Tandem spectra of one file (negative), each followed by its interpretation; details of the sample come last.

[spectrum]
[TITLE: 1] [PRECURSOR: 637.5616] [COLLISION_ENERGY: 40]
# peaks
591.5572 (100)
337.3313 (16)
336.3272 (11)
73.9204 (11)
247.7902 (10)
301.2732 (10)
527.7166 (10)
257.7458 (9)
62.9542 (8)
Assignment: Likely inorganic or metal-containing ion. (p = 0.65). Retention time: 13.1 min.

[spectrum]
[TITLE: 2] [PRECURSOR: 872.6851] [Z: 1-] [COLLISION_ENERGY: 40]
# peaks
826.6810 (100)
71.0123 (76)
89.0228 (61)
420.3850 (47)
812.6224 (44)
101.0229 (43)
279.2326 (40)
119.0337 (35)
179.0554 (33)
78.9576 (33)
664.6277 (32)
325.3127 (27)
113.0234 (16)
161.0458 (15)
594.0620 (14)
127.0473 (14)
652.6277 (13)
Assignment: Tentative composition C49H94NO11-. Retention time: 13.4 min.

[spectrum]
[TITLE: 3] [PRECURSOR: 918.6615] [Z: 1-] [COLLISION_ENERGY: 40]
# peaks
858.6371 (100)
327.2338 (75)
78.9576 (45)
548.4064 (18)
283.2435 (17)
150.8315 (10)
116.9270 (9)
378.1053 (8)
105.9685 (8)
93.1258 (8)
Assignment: A weak lead: PC O-44:7, C52H92NO7P, [M+HCOO]-. (p = 0.65). Retention time: 13.2 min.
Assigned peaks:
  283.2435: C21H31-
  548.4064: C29H59NO6P-
  858.6371: C51H89NO7P-

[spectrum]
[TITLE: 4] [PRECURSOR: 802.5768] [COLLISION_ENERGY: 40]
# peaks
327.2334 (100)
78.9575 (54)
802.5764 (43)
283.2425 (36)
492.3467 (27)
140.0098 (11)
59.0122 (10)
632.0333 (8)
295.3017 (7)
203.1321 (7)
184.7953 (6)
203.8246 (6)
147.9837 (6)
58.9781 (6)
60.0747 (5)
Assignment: A weak lead: PE O-40:4, C45H84NO7P, [M+Na-2H]-. This ion alone may not settle the call. (p = 0.61). Retention time: 13.4 min.
Assigned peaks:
  283.2425: C21H31-
  327.2334: C22H31O2-
  802.5764: precursor

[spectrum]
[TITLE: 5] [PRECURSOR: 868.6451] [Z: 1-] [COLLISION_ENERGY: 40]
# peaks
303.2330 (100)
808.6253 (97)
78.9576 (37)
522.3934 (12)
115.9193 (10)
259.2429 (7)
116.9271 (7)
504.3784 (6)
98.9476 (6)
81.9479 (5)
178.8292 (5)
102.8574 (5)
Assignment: A weak lead: PC O-40:4, C48H90NO7P, [M+HCOO]-. Retention time: 13.4 min.

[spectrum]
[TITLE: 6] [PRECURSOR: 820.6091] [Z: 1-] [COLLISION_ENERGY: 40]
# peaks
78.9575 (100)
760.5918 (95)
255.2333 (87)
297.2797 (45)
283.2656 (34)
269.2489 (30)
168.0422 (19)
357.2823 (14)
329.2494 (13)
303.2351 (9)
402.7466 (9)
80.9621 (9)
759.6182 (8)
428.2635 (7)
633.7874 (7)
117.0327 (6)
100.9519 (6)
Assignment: The ion is C44H87NO10P-. The spectrum may be mixed. Retention time: 13.2 min.

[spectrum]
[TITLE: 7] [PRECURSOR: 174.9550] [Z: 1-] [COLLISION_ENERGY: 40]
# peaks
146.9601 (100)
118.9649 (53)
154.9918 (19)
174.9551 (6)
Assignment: Likely inorganic or metal-containing ion. This scan alone may not settle the call. (p = 0.78). Retention time: 13.2 min.

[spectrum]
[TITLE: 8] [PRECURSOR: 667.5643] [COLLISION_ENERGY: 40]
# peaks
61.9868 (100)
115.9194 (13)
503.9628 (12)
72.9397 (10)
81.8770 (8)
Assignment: Likely inorganic or metal-containing ion. (p = 0.65). Retention time: 13.4 min.

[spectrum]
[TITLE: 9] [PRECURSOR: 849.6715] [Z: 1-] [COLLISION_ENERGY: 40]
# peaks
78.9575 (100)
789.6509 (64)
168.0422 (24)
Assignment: The ion is C46H94N2O9P-. Some main peaks are unassigned, so the spectrum may be mixed. Retention time: 13.2 min.

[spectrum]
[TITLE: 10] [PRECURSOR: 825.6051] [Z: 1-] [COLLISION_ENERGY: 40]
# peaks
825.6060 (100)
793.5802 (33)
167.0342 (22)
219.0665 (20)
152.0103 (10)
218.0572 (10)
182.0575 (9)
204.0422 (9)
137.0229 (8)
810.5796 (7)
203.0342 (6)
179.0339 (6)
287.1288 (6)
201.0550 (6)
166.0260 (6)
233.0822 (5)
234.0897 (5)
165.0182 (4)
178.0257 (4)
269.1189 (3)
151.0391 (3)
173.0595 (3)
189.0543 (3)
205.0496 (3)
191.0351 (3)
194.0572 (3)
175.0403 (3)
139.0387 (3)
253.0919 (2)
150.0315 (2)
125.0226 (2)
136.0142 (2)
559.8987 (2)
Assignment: Tentative composition C54H81O6-. Class: Prenol lipids. (p = 0.66). Retention time: 13.2 min.
Assigned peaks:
  151.0391: C8H7O3-
  165.0182: C8H5O4-
  167.0342: C8H7O4-
  175.0403: C10H7O3-
  179.0339: C9H7O4-
  182.0575: C9H10O4-•
  191.0351: C10H7O4-
  201.0550: C12H9O3-
  203.0342: C11H7O4-
  204.0422: C11H8O4-•
  205.0496: C11H9O4-
  219.0665: C12H11O4-
  233.0822: C13H13O4-
  234.0897: C13H14O4-•
  269.1189: C17H17O3-
  287.1288: C17H19O4-
  810.5796: C53H78O6-•
  825.6060: precursor

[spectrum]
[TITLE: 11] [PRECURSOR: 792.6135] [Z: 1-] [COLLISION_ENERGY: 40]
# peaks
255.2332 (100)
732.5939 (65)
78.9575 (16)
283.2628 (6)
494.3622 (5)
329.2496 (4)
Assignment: A weak lead: PC O-34:0, C42H86NO7P, [M+HCOO]-. (p = 0.67). Retention time: 13.3 min.
Assigned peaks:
  255.2332: C16H31O2-
  494.3622: C25H53NO6P-

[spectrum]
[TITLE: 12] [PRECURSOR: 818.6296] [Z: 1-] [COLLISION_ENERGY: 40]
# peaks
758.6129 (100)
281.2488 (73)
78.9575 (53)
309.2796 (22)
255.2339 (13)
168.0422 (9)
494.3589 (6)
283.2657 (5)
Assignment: The ion is C45H89NO9P-. Retention time: 13.3 min.

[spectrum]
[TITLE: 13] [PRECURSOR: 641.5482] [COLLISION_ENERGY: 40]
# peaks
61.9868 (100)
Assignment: Likely inorganic or metal-containing ion. (p = 0.65). Retention time: 13.3 min.

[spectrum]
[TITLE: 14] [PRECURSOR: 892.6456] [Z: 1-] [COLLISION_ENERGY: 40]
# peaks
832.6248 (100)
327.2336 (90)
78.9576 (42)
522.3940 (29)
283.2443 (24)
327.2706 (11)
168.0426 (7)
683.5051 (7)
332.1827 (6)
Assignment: The ion is C51H91NO9P-. Retention time: 13.2 min.

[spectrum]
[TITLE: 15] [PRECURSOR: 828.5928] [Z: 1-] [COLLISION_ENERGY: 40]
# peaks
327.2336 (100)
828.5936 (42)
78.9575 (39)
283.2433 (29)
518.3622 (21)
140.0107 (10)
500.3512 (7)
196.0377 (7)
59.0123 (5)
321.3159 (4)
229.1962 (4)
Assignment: Likely formula C49H84NO7P ([M-H]-, ion C49H83NO7P-). Class: Glycerophospholipids. (p = 0.98). Retention time: 13.3 min.
Assigned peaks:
  140.0107: C2H7NO4P-
  196.0377: C5H11NO5P-
  229.1962: C17H25-
  283.2433: C21H31-
  321.3159: C22H41O-
  327.2336: C22H31O2-
  500.3512: C27H51NO5P-
  828.5936: precursor

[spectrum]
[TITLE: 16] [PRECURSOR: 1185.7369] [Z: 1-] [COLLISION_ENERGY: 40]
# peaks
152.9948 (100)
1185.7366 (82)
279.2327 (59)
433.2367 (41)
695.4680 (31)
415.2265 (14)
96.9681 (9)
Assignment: Likely formula C63H112O16P2 ([M-H]-, ion C63H111O16P2-). Class: Glycerophospholipids. (p = 0.74). Retention time: 13.2 min.
Ranked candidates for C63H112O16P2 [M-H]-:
  CCCCCC=CCC=CCCCCCCCC(=O)OCC(O)COP(=O)(O)OCC(O)COP(=O)(O)OCC(COC(=O)CCCCCCCC=CCC=CCCCCC)OC(=O)CCCCCCCC=CCC=CCCCCC, p=0.43
  1,2,2'-trilinoleoyl-,1'-monolysocardiolipin, CCCCCC=CCC=CCCCCCCCC(=O)OCC(COP(=O)(O)OCC(O)COP(=O)(O)OCC(CO)OC(=O)CCCCCCCC=CCC=CCCCCC)OC(=O)CCCCCCCC=CCC=CCCCCC, p=0.15
  other, p=0.42
Assigned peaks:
  152.9948: C3H6O5P-
  279.2327: C18H31O2-
  415.2265: C28H31O3-
  1185.7366: precursor

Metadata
Species: Mus musculus
Acquired on: Thermo Q Exactive Plus Orbitrap
Study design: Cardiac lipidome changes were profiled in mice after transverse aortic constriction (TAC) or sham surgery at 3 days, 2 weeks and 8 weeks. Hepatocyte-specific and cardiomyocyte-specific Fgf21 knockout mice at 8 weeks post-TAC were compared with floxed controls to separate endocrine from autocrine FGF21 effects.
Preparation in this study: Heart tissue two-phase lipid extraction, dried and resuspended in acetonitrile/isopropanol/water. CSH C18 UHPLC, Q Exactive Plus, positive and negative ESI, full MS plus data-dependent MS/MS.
Material: heart
Time: 2 weeks post-surgery
Treatment: sham surgery (control)
Genotype: Fgf21 floxed control (wild type)
Method: negative ion mode, reversed phase C18
Data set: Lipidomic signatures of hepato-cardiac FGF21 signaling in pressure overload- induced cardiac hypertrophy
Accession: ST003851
